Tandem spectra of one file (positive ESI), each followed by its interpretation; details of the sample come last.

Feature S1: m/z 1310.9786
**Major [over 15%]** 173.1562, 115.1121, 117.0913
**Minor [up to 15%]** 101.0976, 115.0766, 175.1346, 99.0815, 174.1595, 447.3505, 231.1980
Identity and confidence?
Fragments with one fitting formula: 117.0913 C6H13O2+, 115.1121 C7H15O+, 99.0815 C6H11O+. Observed at 7.0 min.

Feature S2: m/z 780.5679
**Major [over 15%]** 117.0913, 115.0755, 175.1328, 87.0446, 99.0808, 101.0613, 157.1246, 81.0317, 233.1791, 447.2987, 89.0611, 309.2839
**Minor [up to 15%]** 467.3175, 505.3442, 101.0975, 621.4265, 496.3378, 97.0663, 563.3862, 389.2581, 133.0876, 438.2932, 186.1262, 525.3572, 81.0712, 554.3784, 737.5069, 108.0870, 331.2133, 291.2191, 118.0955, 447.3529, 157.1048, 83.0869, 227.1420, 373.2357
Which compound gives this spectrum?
Fragments with one fitting formula: 117.0913 C6H13O2+, 115.0755 C6H11O2+, 99.0808 C6H11O+, 87.0446 C4H7O2+. Observed at 7.7 min.

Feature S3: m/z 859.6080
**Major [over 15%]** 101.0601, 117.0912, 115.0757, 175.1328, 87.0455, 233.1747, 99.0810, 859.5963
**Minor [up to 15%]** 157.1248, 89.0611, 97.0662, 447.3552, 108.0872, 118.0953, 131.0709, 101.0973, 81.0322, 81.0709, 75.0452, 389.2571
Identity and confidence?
Fragments with one fitting formula: 131.0709 C6H11O3+, 117.0912 C6H13O2+, 115.0757 C6H11O2+, 101.0601 C5H9O2+, 99.0810 C6H11O+. Observed at 7.1 min.

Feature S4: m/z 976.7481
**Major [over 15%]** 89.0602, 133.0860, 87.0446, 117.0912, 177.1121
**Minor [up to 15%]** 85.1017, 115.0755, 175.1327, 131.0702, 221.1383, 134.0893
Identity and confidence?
Fragments with one fitting formula: 117.0912 C6H13O2+, 115.0755 C6H11O2+, 89.0602 C4H9O2+, 87.0446 C4H7O2+, 85.1017 C6H13+. Observed at 6.6 min.

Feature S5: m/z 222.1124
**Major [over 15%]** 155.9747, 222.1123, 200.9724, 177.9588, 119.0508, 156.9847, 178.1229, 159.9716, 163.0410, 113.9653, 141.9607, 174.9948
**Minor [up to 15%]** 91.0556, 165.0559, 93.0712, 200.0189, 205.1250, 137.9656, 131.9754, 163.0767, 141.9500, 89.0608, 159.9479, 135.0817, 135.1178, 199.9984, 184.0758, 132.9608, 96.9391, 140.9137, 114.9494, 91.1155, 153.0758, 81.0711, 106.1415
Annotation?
Mass differences fit CO2 to 178.1229. Tentative composition C12H16NO3+. This spectrum alone may not be enough to confirm it. Much of the strong signal is not assigned to this ion. Observed at 9.0 min.

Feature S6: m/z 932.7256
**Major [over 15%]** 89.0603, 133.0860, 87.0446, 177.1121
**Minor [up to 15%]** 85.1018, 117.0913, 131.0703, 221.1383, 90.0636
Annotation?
Assigned ions: 177.1121 C8H17O4+, 89.0603 C4H9O2+, 87.0446 C4H7O2+, 85.1018 C6H13+. Tentative composition C48H102NO15+. Observed at 6.6 min.

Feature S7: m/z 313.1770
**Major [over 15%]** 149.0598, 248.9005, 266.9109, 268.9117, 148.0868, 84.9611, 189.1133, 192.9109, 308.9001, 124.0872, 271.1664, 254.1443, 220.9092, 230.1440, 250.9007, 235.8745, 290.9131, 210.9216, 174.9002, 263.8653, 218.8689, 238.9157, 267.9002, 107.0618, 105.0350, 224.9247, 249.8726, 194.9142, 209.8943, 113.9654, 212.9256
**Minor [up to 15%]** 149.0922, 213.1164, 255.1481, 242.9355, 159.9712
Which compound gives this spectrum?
Mass differences fit C2H2O to 271.1664. Tentative composition C16H21N6O+. Another ion of the same compound would help confirm this. Much of the strong signal is not assigned to this ion. Observed at 7.8 min.

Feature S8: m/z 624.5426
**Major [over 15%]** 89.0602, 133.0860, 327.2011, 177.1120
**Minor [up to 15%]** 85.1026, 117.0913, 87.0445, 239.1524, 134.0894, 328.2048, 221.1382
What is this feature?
Tentative composition C34H74NO8+. Observed at 6.7 min.
Ranked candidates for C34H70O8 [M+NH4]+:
CCCCCCCCCCOCCOCCOCCOCCOCCOCCOCCOCCCCCCCCCC (30%)
CC(C)CCCC(C)CCCC(C)CCCC(C)CCOCCOCCOCCOCCOCCOCCOCCO (6%)
CCCCCCCCCCCCCCCCCCCCOCCOCCOCCOCCOCCOCCOCCO (in silico) (6%)
something else (58%)

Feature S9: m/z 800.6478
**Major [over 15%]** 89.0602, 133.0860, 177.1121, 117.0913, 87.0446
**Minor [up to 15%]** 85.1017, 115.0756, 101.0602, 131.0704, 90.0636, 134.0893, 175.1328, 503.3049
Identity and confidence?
Likely formula C42H86O12 ([M+NH4]+, ion C42H90NO12+). Observed at 6.6 min.
Ranked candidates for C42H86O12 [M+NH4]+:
CCCCCCCCCCCCCCOCC(C)OCC(C)OCC(C)OCC(C)OCC(C)OCC(C)OCCOCCOCCOCCOCCO (25%)
something else (75%)

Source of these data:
Source given for the study: environmental samples
Acquired on: Q Exactive
Study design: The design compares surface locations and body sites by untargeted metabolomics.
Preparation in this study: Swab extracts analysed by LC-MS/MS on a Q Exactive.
Material: car surface swab
Title: MS Human habitat Group 3
Accession: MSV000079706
